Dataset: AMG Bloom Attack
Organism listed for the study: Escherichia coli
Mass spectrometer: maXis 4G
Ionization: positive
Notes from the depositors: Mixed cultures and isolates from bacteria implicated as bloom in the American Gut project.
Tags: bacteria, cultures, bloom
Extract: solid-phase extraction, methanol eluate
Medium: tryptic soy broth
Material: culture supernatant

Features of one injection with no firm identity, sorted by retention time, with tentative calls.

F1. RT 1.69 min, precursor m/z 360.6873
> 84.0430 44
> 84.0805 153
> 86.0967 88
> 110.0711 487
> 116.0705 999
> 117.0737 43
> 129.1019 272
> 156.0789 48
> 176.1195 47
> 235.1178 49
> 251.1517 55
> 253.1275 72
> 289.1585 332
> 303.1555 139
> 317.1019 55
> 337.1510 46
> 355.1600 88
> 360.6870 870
By mass alone: 116.0705 C5H10NO2+, 86.0967 C5H12N+, 84.0805 C5H10N+. Often a marker: 84.0805 (lysine or pipecolate immonium); isomers are possible.

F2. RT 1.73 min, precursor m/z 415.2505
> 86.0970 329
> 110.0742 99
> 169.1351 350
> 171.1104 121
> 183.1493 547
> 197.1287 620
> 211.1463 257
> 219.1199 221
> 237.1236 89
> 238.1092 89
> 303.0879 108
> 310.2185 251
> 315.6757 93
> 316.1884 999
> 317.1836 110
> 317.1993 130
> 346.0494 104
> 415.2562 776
By mass alone: 86.0970 C5H12N+. Often a marker: 86.0970 (leucine or isoleucine immonium); isomers are possible.

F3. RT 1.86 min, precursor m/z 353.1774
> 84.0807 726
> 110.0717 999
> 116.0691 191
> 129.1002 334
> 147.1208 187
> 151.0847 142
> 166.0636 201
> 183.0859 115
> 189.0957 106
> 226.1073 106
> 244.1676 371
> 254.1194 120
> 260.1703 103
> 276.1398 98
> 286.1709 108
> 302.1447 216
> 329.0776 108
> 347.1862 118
By mass alone: 116.0691 C5H10NO2+, 84.0807 C5H10N+. Often a marker: 84.0807 (lysine or pipecolate immonium); isomers are possible.

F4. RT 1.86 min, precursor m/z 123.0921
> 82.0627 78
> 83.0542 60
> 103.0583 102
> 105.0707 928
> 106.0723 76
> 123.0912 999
Best ion formula, uncertain: C7H11N2+. A better scan would help confirm this.

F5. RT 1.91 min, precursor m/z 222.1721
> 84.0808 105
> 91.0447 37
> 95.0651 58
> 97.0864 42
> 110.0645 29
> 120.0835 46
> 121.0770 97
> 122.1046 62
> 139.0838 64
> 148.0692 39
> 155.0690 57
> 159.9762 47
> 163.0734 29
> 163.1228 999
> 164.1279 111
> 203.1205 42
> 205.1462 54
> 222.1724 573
Ion C11H20N5+, likely [M+H]+ of C11H19N5; structure open. A better scan would help confirm this. Estimated probability 0.89.

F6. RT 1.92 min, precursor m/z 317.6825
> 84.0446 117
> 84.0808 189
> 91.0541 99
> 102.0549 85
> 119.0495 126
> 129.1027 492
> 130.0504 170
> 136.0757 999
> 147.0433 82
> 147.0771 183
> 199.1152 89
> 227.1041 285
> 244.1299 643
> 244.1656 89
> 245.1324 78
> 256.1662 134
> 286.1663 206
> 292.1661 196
By mass alone: 102.0549 C4H8NO2+, 84.0808 C5H10N+, 84.0446 C4H6NO+. Often a marker: 84.0808 (lysine or pipecolate immonium); isomers are possible.

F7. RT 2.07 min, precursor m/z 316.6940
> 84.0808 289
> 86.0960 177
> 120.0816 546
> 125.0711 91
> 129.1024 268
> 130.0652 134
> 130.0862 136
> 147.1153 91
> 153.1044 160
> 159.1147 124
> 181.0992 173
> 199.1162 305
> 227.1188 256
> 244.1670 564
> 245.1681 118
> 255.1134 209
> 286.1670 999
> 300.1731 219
By mass alone: 86.0960 C5H12N+, 84.0808 C5H10N+. Often a marker: 86.0960 (leucine or isoleucine immonium), 84.0808 (lysine or pipecolate immonium); isomers are possible.

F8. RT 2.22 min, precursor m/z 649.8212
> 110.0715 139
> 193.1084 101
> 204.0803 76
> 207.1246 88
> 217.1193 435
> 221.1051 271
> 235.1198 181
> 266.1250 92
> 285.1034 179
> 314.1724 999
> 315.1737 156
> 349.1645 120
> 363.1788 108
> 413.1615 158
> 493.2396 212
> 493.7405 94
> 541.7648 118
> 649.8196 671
Unassigned.

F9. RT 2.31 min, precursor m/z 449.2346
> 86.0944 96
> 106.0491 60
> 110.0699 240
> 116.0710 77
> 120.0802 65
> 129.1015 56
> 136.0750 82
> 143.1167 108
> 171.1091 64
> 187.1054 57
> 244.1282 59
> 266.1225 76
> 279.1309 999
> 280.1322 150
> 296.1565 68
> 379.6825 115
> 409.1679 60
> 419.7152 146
Ion C22H33N4O6+, likely [M+H]+ of C22H32N4O6; structure open. Estimated probability 0.80.

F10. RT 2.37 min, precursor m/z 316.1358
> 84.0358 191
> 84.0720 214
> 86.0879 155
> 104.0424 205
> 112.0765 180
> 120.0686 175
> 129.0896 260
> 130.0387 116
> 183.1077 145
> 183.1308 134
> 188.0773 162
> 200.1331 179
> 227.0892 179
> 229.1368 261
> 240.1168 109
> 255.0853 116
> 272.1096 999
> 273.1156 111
Best ion formula, uncertain: C21H18NO2+. May be an in-source fragment.

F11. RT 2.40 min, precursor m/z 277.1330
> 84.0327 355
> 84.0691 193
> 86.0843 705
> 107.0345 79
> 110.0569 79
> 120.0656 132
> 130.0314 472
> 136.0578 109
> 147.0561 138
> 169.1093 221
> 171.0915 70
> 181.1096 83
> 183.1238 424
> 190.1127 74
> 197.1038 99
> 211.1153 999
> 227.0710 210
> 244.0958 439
Candidate ion formulas, none certain: C10H21N4O3S+ (score 0.16, explains 94%).

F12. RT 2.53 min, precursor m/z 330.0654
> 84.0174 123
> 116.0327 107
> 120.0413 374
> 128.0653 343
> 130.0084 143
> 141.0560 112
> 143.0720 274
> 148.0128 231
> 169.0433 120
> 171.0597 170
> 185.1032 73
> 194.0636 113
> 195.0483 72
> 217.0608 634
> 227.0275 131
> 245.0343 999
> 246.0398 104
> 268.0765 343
By mass alone: 116.0327 C4H6NO3+.

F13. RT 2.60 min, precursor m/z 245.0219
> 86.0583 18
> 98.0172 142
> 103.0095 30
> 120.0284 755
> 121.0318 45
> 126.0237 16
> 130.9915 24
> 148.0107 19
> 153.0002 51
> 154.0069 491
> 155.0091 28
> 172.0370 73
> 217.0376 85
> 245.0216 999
Candidate ion formulas, none certain: C8H9N2O5S+ (score 0.75, explains 89%). If right, neutral C8H8N2O5S, [M+H]+.

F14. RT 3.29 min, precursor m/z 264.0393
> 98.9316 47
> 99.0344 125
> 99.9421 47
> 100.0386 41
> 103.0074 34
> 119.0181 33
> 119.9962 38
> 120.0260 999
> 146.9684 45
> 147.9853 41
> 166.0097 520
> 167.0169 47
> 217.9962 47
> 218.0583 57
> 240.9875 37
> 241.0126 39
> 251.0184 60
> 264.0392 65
Candidate ion formulas, none certain: C5H16NO7P2+ (score 0.24, explains 70%).

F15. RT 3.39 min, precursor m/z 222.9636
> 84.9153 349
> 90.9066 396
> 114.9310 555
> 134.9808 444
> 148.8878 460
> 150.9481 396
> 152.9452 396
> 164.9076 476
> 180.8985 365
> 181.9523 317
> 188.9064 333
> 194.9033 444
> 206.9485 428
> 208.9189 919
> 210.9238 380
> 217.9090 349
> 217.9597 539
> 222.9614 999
Reads as inorganic or metal-containing ion. A better scan would help confirm this. Estimated probability 0.75.

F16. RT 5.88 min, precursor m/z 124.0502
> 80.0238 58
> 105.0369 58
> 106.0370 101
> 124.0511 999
The ion is C5H6N3O+. A better scan would help confirm this.

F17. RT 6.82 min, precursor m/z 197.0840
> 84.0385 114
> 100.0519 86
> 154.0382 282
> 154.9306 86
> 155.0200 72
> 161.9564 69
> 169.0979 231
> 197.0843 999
Best ion formula, uncertain: C10H14ClN2+.

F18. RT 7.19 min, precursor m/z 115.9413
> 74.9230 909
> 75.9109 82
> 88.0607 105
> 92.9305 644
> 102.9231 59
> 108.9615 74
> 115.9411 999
Reads as inorganic or metal-containing ion. A better scan would help confirm this. Estimated probability 0.77.

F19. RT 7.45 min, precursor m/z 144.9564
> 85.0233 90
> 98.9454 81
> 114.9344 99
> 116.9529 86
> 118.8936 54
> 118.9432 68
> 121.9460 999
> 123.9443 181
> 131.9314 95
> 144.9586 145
Reads as inorganic or metal-containing ion. A better scan would help confirm this. Estimated probability 0.56.

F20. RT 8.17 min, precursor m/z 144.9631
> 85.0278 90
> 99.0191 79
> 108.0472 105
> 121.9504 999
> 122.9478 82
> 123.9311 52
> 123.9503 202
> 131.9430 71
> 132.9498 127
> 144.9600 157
Reads as inorganic or metal-containing ion. Estimated probability 0.80.

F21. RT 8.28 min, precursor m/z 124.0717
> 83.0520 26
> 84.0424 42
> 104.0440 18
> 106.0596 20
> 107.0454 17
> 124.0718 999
Losses from the precursor: NH3 to 107.0454. Best ion formula, uncertain: C2H10N3O3+.

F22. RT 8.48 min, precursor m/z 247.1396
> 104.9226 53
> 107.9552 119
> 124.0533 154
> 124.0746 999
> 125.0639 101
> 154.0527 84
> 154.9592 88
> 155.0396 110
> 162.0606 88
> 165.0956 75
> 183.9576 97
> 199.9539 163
Best ion formula, uncertain: C12H20N2NaO2+. Another ion of the same compound would help confirm this. Estimated probability 0.84.

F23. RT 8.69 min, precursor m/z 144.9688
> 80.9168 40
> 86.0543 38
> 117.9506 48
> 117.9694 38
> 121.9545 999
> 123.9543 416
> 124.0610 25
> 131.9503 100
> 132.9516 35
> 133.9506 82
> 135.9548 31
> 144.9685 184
Reads as inorganic or metal-containing ion. Estimated probability 0.80.

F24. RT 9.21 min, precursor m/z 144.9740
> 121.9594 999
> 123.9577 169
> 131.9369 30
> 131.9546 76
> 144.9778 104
Reads as inorganic or metal-containing ion. Estimated probability 0.80.

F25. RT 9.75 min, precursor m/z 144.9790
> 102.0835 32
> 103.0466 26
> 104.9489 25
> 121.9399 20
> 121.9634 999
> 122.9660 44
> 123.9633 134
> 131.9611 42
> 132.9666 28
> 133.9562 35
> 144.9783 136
Reads as inorganic or metal-containing ion. Estimated probability 0.80.
